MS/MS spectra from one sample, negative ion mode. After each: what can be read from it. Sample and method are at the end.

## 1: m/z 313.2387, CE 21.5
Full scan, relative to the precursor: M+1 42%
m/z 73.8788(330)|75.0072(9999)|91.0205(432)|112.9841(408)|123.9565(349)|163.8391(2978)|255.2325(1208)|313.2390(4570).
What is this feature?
C18H33O4-; most likely C18H34O4 as [M-H]-. No structure assigned. Much of the strong signal is not assigned to this ion. It comes off at 1195 s.

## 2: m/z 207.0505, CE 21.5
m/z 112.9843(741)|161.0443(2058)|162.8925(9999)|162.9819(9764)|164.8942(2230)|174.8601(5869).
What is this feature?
Likely inorganic or metal-containing ion. The spectrum may be mixed. It comes off at 1196 s.

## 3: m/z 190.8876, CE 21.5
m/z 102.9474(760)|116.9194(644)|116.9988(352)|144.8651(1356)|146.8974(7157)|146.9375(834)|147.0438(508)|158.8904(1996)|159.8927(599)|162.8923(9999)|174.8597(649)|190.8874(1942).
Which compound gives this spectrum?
Likely inorganic or metal-containing ion. It comes off at 1197 s.

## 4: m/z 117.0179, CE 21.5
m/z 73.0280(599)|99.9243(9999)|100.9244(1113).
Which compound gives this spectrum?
Likely inorganic or metal-containing ion. This scan alone may not settle the call. The spectrum may be mixed. It comes off at 1197 s.

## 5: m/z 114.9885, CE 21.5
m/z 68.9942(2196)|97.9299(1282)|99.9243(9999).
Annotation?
Likely inorganic or metal-containing ion. This scan alone may not settle the call. The spectrum may be mixed. It comes off at 1197 s.

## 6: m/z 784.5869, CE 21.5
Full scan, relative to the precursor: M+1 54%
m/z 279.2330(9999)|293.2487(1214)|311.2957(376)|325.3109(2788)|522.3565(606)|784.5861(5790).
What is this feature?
C44H83NO8P-; most likely C44H84NO8P as [M-H]-. No structure assigned. Likely class: Glycerophospholipids. It comes off at 1197 s.
Fragment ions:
279.2330 = C18H31O2-
293.2487 = C19H33O2-
325.3109 = C21H41O2-
522.3565 = C26H53NO7P-
784.5861 = C44H83NO8P- (precursor)

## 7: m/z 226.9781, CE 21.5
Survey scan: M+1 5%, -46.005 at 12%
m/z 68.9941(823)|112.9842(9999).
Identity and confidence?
Likely inorganic or metal-containing ion. This scan alone may not settle the call. It comes off at 1198 s.

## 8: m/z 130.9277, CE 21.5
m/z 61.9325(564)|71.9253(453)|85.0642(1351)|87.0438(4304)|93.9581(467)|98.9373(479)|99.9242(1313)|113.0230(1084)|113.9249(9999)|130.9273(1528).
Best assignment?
Likely inorganic or metal-containing ion. The spectrum may be mixed. It comes off at 1198 s.

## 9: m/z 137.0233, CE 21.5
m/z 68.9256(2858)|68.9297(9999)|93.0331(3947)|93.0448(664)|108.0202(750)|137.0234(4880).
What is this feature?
Likely inorganic or metal-containing ion. This scan alone may not settle the call. The spectrum may be mixed. It comes off at 1198 s.

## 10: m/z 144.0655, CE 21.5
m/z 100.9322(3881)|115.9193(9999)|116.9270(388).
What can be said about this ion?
Likely inorganic or metal-containing ion. It comes off at 1199 s.

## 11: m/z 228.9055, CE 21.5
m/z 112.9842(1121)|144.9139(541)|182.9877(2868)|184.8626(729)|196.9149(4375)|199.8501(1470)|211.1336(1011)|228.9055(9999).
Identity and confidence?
Likely inorganic or metal-containing ion. The spectrum may be mixed. It comes off at 1199 s.

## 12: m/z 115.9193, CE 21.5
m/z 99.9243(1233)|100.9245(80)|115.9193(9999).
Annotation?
Likely inorganic or metal-containing ion. This scan alone may not settle the call. It comes off at 1199 s.

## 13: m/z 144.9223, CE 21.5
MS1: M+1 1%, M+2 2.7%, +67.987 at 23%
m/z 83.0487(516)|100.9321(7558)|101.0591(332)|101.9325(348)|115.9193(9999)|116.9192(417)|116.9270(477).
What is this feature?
Likely inorganic or metal-containing ion. It comes off at 1200 s.

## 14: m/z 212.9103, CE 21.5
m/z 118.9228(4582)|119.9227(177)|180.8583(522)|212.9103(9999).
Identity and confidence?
Likely inorganic or metal-containing ion. It comes off at 1200 s.

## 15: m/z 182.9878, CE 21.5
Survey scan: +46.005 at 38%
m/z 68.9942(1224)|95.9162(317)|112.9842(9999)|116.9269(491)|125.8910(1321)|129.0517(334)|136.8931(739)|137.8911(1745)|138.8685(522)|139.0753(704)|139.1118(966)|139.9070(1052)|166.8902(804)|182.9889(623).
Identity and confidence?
Likely inorganic or metal-containing ion. It comes off at 1200 s.

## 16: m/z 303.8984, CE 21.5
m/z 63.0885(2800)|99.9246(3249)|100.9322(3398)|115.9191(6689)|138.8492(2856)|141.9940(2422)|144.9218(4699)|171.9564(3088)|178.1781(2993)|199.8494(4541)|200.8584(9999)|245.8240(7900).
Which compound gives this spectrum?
Likely inorganic or metal-containing ion. It comes off at 1200 s.

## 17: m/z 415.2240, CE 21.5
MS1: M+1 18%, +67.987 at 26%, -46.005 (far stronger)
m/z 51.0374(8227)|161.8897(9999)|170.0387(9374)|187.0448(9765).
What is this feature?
Tentative composition C23H31N2O5-. This scan alone may not settle the call. Much of the strong signal is not assigned to this ion. It comes off at 1201 s.

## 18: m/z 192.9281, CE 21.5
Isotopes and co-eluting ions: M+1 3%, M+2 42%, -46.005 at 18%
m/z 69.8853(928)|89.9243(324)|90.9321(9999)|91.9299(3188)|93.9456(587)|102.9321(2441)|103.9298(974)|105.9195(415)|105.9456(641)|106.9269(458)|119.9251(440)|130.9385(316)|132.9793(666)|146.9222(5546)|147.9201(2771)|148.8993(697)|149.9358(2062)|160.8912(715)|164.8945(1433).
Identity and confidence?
Likely inorganic or metal-containing ion. It comes off at 1201 s.

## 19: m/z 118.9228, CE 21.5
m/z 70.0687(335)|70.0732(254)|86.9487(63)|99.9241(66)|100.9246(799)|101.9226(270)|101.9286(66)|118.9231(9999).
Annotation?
Likely inorganic or metal-containing ion. The spectrum may be mixed. It comes off at 1201 s.

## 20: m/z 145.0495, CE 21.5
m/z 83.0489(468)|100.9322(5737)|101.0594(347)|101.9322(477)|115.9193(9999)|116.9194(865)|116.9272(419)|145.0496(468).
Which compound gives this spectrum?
Likely inorganic or metal-containing ion. The spectrum may be mixed. It comes off at 1202 s.

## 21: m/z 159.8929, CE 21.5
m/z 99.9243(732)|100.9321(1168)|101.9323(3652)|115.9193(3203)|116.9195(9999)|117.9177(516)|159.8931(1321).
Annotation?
Likely inorganic or metal-containing ion. The spectrum may be mixed. It comes off at 1202 s.

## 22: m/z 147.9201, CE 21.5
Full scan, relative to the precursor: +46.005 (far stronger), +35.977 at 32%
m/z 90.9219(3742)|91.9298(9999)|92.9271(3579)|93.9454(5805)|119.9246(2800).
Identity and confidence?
Likely inorganic or metal-containing ion. It comes off at 1203 s.

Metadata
Sample origin: Solanum lycopersicum
Mass spectrometer: Thermo Q Exactive Plus Orbitrap
Preparation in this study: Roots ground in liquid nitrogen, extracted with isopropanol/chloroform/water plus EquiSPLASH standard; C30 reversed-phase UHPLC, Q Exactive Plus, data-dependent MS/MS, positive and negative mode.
Material: roots
Strain: Moneymaker
Extract: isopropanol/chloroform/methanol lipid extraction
Method: C30 reversed phase, negative mode
Treatment: control (no waterlogging)
Data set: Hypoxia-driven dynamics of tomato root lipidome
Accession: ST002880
